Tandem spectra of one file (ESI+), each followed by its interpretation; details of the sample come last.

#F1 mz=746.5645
117.0916	2	C6H13O2+
133.0851	4	C6H13O3+
177.1126	2	C8H17O4+
221.1358	2	C10H21O5+
271.2614	1	C17H35O2+
309.1914	2
315.2863	2	C19H39O3+
356.7229	1
404.1555	1
547.3405	2
548.3420	1
649.4564	1
685.5132	1	C35H73O12+ (loss of C2H7NO)
729.5325	12	C37H77O13+ (loss of NH3)
730.5376	5
731.5429	1
744.4079	2
746.5616	100	C37H80NO13+ (precursor)
ID: Likely formula C37H76O13 ([M+NH4]+, ion C37H80NO13+). Likely class: Organooxygen compounds. tR 6.7 min.
Structure candidates for C37H76O13 [M+NH4]+, most likely first: 30% CCCCCCCCCCCCCOCCOCCOCCOCCOCCOCCOCCOCCOCCOCCOCCOCCO; 70% something else

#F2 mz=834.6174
117.0893	1	C6H13O2+
133.0850	2	C6H13O3+
175.0988	1
177.1122	2	C8H17O4+
183.2089	2	C13H27+
221.1384	1	C10H21O5+
271.2602	2	C17H35O2+
309.1897	2	C14H29O7+
309.2251	1	C15H33O6+
315.2838	1
353.2212	1	C27H29+
632.3168	1
633.2722	1
635.4001	1
709.1167	1
817.5925	9	C41H85O15+ (loss of NH3)
818.5881	4	C40H84NO15+ (loss of CH4)
834.6139	100	C41H88NO15+ (precursor)
ID: Tentative composition C41H88NO15+. Likely class: Organooxygen compounds. A better scan would help confirm this. tR 6.7 min.

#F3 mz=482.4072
133.0864	15
134.0887	5
155.0990	3
177.1113	14
221.1375	7
239.1507	4
265.1651	6	C12H25O6+
271.2630	5
272.2702	5
283.1750	48	C12H27O7+ (loss of C13H29N)
284.1795	8
315.2880	3
377.3224	3
421.3528	3
465.3783	100	C25H53O7+ (loss of NH3)
466.3794	28
467.3816	6
482.4041	33	C25H56NO7+ (precursor)
ID: Likely formula C25H52O7 ([M+NH4]+, ion C25H56NO7+). Likely class: Organooxygen compounds. tR 6.7 min.
Structure candidates for C25H52O7 [M+NH4]+, most likely first: 33% CCCCCCCCCCCCCOCCOCCOCCOCCOCCOCCO; 15% CC(C)CCCCCCCCCCOCCOCCOCCOCCOCCOCCO; 52% something else

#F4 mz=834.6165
117.0913	2	C6H13O2+
133.0879	3
175.0943	2	C8H15O4+
177.1144	1
183.2095	1	C13H27+
185.0830	1
265.1648	2	C12H25O6+
315.2837	1
325.7575	1
359.3108	1	C21H43O4+
397.2430	1	C18H37O9+
442.2832	1
737.5017	2
751.5110	2
786.3979	1
817.5856	7	C41H85O15+ (loss of NH3)
818.5856	5	C40H84NO15+ (loss of CH4)
834.6140	100	C41H88NO15+ (precursor)
ID: Tentative composition C41H88NO15+. Likely class: Organooxygen compounds. A better scan would help confirm this. tR 6.7 min.

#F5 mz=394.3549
127.1493	2
133.0861	21
151.0958	4
177.1133	10
195.1230	100	C8H19O5+ (loss of C13H29N)
196.1260	12
377.3262	57	C21H45O5+ (loss of NH3)
378.3296	13
379.3326	3
ID: Likely formula C21H44O5 ([M+NH4]+, ion C21H48NO5+). tR 6.8 min.
Structure candidates for C21H44O5 [M+NH4]+, most likely first: 10% 2-[2-[2-(2-tridecoxyethoxy)ethoxy]ethoxy]ethanol, CCCCCCCCCCCCCOCCOCCOCCOCCO; 90% something else

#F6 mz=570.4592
133.0846	12	C6H13O3+
177.1120	6	C8H17O4+
183.2123	6
221.1392	12
239.1474	3	C10H23O6+
265.1607	5	C12H25O6+
271.2619	5	C17H35O2+
309.1860	2
315.2924	3
327.2000	2	C14H31O8+
354.2271	2
371.2286	16	C16H35O9+ (loss of C13H29N)
372.2329	7
465.3761	4	C25H53O7+ (loss of C4H11NO2)
553.4294	56	C29H61O9+ (loss of NH3)
554.4344	20
555.4384	6
570.4570	100	C29H64NO9+ (precursor)
ID: Tentative composition C29H64NO9+. Likely class: Organooxygen compounds. tR 6.7 min.

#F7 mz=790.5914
133.0852	1	C6H13O3+
141.1655	1
177.1119	3	C8H17O4+
221.1369	2	C10H21O5+
227.2347	1	C15H31O+
265.1640	1	C12H25O6+
309.1892	1	C14H29O7+
315.2848	1	C19H39O3+
353.2170	1	C16H33O8+
354.2213	1
535.4257	1
553.4391	1
693.4767	1
694.4818	1
773.5603	8	C39H81O14+ (loss of NH3)
774.5629	5
775.5705	2
790.5883	100	C39H84NO14+ (precursor)
ID: Likely formula C39H80O14 ([M+NH4]+, ion C39H84NO14+). A better scan would help confirm this. tR 6.7 min.
Structure candidates for C39H80O14 [M+NH4]+, most likely first: 31% CCCCCCCCCCCCCOCCOCCOCCOCCOCCOCCOCCOCCOCCOCCOCCOCCOCCO; 6% CC(C)CCCCCCCCCCOCCOCCOCCOCCOCCOCCOCCOCCOCCOCCOCCOCCOCCO; 3% CCCCCCCCCCCCCCCOC(O)COCCOCCOCCOCCOCCOCCOCCOCCOCCOCCOCCO; 60% something else

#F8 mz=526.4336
125.1316	3
133.0874	15
177.1126	16
183.2086	6	C13H27+
221.1398	8
239.1506	5
265.1682	4
271.2606	6	C17H35O2+
283.1750	5	C12H27O7+
309.1855	4
315.2915	8
327.2019	39	C14H31O8+ (loss of C13H29N)
328.2027	4
421.3536	5
509.4047	100	C27H57O8+ (loss of NH3)
510.4068	34
511.4127	10
526.4313	67	C27H60NO8+ (precursor)
ID: Likely formula C27H56O8 ([M+NH4]+, ion C27H60NO8+). tR 6.7 min.
Structure candidates for C27H56O8 [M+NH4]+, most likely first: 23% CCCCCCCCCCCCCOCCOCCOCCOCCOCCOCCOCCO; 16% CC(C)CCCCCCCCCCOCCOCCOCCOCCOCCOCCOCCO; 61% something else

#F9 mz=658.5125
133.0853	3	C6H13O3+
177.1118	3	C8H17O4+
221.1373	3	C10H21O5+
265.1609	2	C12H25O6+
315.2873	2	C19H39O3+
353.2146	1	C16H33O8+
415.2628	1
428.2674	1
459.2791	6	C20H43O11+ (loss of C13H29N)
460.2832	1
543.3854	2
561.3957	9
562.3993	2
563.4095	2	C30H59O9+ (loss of C3H13NO2)
641.4825	20	C33H69O11+ (loss of NH3)
642.4891	6
643.4914	4
658.5101	100	C33H72NO11+ (precursor)
ID: Likely formula C33H68O11 ([M+NH4]+, ion C33H72NO11+). Likely class: Organooxygen compounds. tR 6.6 min.
Structure candidates for C33H68O11 [M+NH4]+, most likely first: 39% C13-Alcohol-10-ethoxylate, CCCCCCCCCCCCCOCCOCCOCCOCCOCCOCCOCCOCCOCCOCCO; 5% CC(C)CCCCCCCCCCOCCOCCOCCOCCOCCOCCOCCOCCOCCOCCO; 56% something else

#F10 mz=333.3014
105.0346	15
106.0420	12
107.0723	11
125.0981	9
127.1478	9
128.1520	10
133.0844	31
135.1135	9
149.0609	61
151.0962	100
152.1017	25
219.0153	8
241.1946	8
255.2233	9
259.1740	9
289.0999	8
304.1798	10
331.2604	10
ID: Likely formula C19H40O4 ([M+H]+, ion C19H41O4+). tR 6.8 min.

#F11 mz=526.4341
133.0860	15
177.1123	17
183.2111	5	C13H27+
221.1383	8
227.2361	6	C15H31O+
239.1492	4
265.1661	4
271.2625	11	C17H35O2+
283.1775	7
309.1897	4
315.2879	11
316.2938	4
327.2007	45	C14H31O8+ (loss of C13H29N)
328.2081	7
509.4044	100	C27H57O8+ (loss of NH3)
510.4065	31
511.4091	7
526.4300	92	C27H60NO8+ (precursor)
ID: Likely formula C27H56O8 ([M+NH4]+, ion C27H60NO8+). Likely class: Organooxygen compounds. tR 6.7 min.
Structure candidates for C27H56O8 [M+NH4]+, most likely first: 23% CCCCCCCCCCCCCOCCOCCOCCOCCOCCOCCOCCO; 16% CC(C)CCCCCCCCCCOCCOCCOCCOCCOCCOCCOCCO; 61% something else

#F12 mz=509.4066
127.1492	7	C9H19+
133.0862	84
134.0909	7
141.1631	8	C10H21+
177.1132	68
178.1134	8
183.2117	24	C13H27+
221.1373	17
227.2365	7	C15H31O+
239.1505	20
271.2635	24	C17H35O2+
272.2677	6
283.1765	16	C12H27O7+
315.2871	15	C19H39O3+ (loss of C8H18O5)
327.2024	100	C14H31O8+ (loss of C13H26)
328.2061	16
329.2039	11
509.4044	56	C27H57O8+ (precursor)
ID: Likely formula C27H56O8 ([M+H]+, ion C27H57O8+). A better scan would help confirm this. tR 6.8 min.
Structure candidates for C27H56O8 [M+H]+, most likely first: 22% CCCCCCCCCCCCCOCCOCCOCCOCCOCCOCCOCCO; 9% CC(C)CCCCCCCCCCOCCOCCOCCOCCOCCOCCOCCO; 69% something else

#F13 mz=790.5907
117.0911	1	C6H13O2+
133.0870	1
138.0902	1
177.1103	1	C8H17O4+
183.2143	1
205.1420	1	C10H21O4+
221.1416	1
271.2646	1	C17H35O2+
309.1952	1
315.2910	2
591.3612	1	C26H55O14+ (loss of C13H29N)
676.8721	1
693.4791	1
755.5557	1	C39H79O13+ (loss of H2O + NH3)
773.5604	6	C39H81O14+ (loss of NH3)
774.5665	3
776.5523	1
790.5894	100	C39H84NO14+ (precursor)
ID: Tentative composition C39H84NO14+. A better scan would help confirm this. tR 6.7 min.

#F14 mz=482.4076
113.1326	2
127.1466	3
133.0867	16
177.1125	15
178.1230	2
195.1237	5
221.1408	6
239.1487	6	C10H23O6+
265.1652	3
283.1755	56	C12H27O7+ (loss of C13H29N)
284.1797	8
285.1775	3
315.2876	6
377.3207	3
465.3781	100	C25H53O7+ (loss of NH3)
466.3812	24
467.3872	6
482.4047	24	C25H56NO7+ (precursor)
ID: Likely formula C25H52O7 ([M+NH4]+, ion C25H56NO7+). tR 6.7 min.
Structure candidates for C25H52O7 [M+NH4]+, most likely first: 33% CCCCCCCCCCCCCOCCOCCOCCOCCOCCOCCO; 15% CC(C)CCCCCCCCCCOCCOCCOCCOCCOCCOCCO; 52% something else

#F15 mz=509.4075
133.0859	61
134.0881	6
175.0989	9
177.1116	31
183.2124	18
211.0733	8
221.1351	17	C10H21O5+
227.2357	12	C15H31O+
239.1439	9
265.1718	11
271.2571	9
274.6932	6
283.1745	27	C12H27O7+
284.1819	6
315.2861	14	C19H39O3+ (loss of C8H18O5)
327.2026	100	C14H31O8+ (loss of C13H26)
328.2037	22
509.4068	62	C27H57O8+ (precursor)
ID: Likely formula C27H56O8 ([M+H]+, ion C27H57O8+). A better scan would help confirm this. tR 6.8 min.
Structure candidates for C27H56O8 [M+H]+, most likely first: 20% CCCCCCCCCCCCCOCCOCCOCCOCCOCCOCCOCCO; 8% CC(C)CCCCCCCCCCOCCOCCOCCOCCOCCOCCOCCO; 72% something else

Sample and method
Organism: Homo sapiens
Instrument: maXis
Study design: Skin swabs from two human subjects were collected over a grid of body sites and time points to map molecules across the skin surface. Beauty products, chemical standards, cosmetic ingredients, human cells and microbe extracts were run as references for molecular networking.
Sample: material: skin swab
Title: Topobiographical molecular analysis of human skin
